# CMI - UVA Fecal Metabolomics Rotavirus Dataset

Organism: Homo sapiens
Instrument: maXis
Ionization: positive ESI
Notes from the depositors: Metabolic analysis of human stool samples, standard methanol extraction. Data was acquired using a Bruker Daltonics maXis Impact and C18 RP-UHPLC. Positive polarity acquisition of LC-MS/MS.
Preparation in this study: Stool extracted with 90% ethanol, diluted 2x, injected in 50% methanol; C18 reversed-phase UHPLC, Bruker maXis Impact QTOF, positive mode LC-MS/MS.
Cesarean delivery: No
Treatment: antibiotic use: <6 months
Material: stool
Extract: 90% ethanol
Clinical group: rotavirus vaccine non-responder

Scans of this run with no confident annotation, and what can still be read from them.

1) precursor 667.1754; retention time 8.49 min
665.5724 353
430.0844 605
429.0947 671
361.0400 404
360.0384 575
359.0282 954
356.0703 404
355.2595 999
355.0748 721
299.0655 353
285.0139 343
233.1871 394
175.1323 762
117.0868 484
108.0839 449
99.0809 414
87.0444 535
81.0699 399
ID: Likely siloxane background ion. This scan alone may not settle the call. (p = 0.93)

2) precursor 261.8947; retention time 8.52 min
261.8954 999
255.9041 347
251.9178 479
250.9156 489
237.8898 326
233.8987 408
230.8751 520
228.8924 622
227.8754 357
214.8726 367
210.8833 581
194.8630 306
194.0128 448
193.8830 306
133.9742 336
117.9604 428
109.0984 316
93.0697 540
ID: Likely inorganic or metal-containing ion. (p = 0.65)

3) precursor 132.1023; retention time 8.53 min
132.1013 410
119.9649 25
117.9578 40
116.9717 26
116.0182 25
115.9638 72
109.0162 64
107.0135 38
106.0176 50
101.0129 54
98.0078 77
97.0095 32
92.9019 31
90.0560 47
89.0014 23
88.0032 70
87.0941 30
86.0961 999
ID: [M+H]+ of C6H13NO2; a weak lead is Leucine, CC(C)CC(N)C(=O)O or something close to it. Class: Carboxylic acids and derivatives. (p = 0.51).
Fragment ions: m/z 132.1013 precursor | m/z 90.0560 C3H8NO2+ | m/z 86.0961 C5H12N+
Structure candidates for C6H13NO2 [M+H]+, most likely first: Leucine, CC(C)CC(N)C(=O)O, p=0.51 | Isoleucine, CCC(C)C(N)C(=O)O, p=0.07 | not listed, p=0.42

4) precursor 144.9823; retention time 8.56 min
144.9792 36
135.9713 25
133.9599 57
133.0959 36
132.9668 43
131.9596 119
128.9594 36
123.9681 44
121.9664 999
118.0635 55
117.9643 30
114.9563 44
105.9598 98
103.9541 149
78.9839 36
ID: Likely inorganic or metal-containing ion. (p = 0.80)

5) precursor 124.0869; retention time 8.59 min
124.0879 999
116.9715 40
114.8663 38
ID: Composition C6H10N3+; not identified further. This scan alone may not settle the call.

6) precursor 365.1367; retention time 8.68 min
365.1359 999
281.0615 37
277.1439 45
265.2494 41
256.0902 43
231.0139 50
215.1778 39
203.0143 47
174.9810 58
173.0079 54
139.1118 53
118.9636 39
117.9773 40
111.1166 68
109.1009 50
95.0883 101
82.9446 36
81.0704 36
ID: Ion formula probably C20H22NaO5+. This scan alone may not settle the call.

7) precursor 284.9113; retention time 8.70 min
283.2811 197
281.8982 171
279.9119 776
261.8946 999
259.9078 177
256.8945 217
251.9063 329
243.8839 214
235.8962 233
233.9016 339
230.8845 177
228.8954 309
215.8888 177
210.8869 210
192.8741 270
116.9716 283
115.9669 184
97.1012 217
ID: Likely inorganic or metal-containing ion. (p = 0.65)

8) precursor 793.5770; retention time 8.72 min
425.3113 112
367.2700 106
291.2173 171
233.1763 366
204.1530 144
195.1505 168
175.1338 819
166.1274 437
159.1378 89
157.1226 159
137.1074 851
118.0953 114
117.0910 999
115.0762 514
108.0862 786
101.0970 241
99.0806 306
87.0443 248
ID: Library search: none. No formula scored well. Small ions: 157.1226 C9H17O2+, 137.1074 C8H13N2+, 117.0910 C6H13O2+, 115.0762 C6H11O2+, 99.0806 C6H11O+, 87.0443 C4H7O2+.

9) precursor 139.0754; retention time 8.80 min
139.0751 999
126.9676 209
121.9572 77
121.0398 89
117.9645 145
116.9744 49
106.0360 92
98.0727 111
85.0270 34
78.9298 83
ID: Ion formula probably C8H11O2+.

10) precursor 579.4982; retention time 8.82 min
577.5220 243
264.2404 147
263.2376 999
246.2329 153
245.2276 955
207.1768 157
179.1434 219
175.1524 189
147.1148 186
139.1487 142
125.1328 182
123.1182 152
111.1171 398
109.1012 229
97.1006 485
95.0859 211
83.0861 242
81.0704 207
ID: Ion formula probably C36H67O5+. (p = 0.52).
Fragment ions: m/z 263.2376 C18H31O+ | m/z 245.2276 C18H29+ | m/z 179.1434 C12H19O+ | m/z 139.1487 C10H19+ | m/z 125.1328 C9H17+ | m/z 111.1171 C8H15+ | m/z 109.1012 C8H13+ | m/z 97.1006 C7H13+ | m/z 95.0859 C7H11+ | m/z 83.0861 C6H11+ | m/z 81.0704 C6H9+
Structure candidates for C36H66O5 [M+H]+, most likely first: CCCCCCC(O)CC=CCCCCCCCC(=O)OC(CC=CCCCCCCCC(=O)O)CCCCCC, p=0.16 | CCCCCCC(O)CC=CCCCCCCCC(=O)OC(=O)CCCCCCCC=CCC(O)CCCCCC, p=0.07 | CCCCCCC(CC=CCCCCCCCC(=O)O)OC(CC=CCCCCCCCC(=O)O)CCCCCC, p=0.05 | 10-[(Z)-10-hydroxyoctadec-12-enoyl]oxyoctadec-12-enoic acid, CCCCCC=CCC(O)CCCCCCCCC(=O)OC(CC=CCCCCC)CCCCCCCCC(=O)O, p=0.03 | not listed, p=0.69

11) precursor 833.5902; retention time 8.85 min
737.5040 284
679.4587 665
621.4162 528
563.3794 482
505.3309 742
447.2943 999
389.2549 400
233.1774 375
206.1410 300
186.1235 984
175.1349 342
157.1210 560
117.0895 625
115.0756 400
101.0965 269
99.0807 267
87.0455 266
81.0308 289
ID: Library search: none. No formula scored well. Small ions: 115.0756 C6H11O2+, 101.0965 C6H13O+, 99.0807 C6H11O+.

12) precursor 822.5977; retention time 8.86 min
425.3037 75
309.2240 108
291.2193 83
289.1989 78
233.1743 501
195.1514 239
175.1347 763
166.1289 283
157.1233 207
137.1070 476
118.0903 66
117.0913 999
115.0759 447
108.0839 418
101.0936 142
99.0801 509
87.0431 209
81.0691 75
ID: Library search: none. No formula scored well. Small ions: 137.1070 C8H13N2+, 117.0913 C6H13O2+, 115.0759 C6H11O2+.

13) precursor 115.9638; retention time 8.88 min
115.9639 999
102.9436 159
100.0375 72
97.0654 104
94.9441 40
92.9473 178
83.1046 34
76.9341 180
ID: Likely inorganic or metal-containing ion. (p = 0.80)

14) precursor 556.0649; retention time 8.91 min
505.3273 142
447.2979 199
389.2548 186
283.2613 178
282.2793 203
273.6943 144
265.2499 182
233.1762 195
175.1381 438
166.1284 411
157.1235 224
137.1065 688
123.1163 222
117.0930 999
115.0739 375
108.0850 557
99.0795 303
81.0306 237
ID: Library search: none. No formula scored well. Small ions: 123.1163 C9H15+.

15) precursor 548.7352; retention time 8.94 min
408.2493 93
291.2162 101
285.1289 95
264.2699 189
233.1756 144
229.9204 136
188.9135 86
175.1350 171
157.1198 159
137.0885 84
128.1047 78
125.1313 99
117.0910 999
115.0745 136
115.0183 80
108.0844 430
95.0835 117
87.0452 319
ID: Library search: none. No formula scored well. Small ions: 117.0910 C6H13O2+.

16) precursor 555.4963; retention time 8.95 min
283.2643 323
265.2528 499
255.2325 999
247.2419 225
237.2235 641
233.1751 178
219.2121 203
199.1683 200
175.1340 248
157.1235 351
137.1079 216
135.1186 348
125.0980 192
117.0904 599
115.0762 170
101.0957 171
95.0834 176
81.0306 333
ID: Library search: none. No formula scored well. Small ions: 137.1079 C8H13N2+, 115.0762 C6H11O2+.

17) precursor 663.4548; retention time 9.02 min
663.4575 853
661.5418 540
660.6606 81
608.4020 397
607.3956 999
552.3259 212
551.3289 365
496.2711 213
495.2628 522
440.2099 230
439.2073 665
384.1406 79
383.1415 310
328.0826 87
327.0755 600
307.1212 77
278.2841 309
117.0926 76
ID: Composition C42H64O4P+; not identified further. This scan alone may not settle the call.

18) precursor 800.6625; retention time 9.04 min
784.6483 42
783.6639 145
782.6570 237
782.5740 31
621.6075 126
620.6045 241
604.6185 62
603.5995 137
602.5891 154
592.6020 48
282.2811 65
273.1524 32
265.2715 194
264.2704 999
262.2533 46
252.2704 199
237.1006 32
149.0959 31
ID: Composition C46H90NO9+; not identified further. This scan alone may not settle the call.

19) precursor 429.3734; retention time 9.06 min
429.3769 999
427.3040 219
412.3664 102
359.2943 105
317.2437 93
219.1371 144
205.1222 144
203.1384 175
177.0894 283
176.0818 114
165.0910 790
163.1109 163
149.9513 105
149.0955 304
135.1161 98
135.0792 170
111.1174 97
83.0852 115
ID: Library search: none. No formula scored well. Small ions: 111.1174 C8H15+, 83.0852 C6H11+.

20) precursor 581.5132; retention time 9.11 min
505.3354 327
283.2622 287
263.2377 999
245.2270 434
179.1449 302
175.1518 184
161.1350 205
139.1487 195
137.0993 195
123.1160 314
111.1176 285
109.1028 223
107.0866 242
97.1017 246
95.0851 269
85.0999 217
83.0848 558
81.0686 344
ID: Ion formula probably C36H69O5+.
Fragment ions: m/z 283.2622 C18H35O2+ | m/z 263.2377 C18H31O+ | m/z 245.2270 C18H29+ | m/z 139.1487 C10H19+ | m/z 123.1160 C9H15+ | m/z 111.1176 C8H15+ | m/z 107.0866 C8H11+ | m/z 97.1017 C7H13+ | m/z 95.0851 C7H11+ | m/z 83.0848 C6H11+

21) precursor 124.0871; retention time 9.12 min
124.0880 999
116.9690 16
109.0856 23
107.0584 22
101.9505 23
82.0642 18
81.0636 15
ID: C6H10N3+; most likely C6H9N3 as [M+H]+. No structure assigned.

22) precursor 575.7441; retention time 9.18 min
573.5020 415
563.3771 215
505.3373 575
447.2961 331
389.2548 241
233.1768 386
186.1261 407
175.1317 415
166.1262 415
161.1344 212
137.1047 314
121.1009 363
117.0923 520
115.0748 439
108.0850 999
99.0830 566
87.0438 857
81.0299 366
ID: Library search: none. No formula scored well. Small ions: 121.1009 C9H13+, 87.0438 C4H7O2+.

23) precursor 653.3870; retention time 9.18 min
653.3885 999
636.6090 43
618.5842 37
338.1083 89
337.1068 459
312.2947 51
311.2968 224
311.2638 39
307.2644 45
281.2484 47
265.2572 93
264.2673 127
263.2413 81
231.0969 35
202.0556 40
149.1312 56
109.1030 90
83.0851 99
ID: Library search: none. No formula scored well. Small ions: 83.0851 C6H11+.

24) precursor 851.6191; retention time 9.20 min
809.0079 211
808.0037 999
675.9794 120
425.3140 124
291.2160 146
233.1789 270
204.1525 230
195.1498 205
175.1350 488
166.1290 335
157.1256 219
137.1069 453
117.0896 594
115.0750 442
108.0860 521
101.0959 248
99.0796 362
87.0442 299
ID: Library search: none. No formula scored well. Small ions: 137.1069 C8H13N2+, 87.0442 C4H7O2+.

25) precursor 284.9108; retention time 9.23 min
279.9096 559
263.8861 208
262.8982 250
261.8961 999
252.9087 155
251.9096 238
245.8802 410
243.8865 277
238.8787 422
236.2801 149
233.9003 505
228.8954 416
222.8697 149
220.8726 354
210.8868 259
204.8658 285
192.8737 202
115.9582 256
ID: Likely inorganic or metal-containing ion. (p = 0.65)
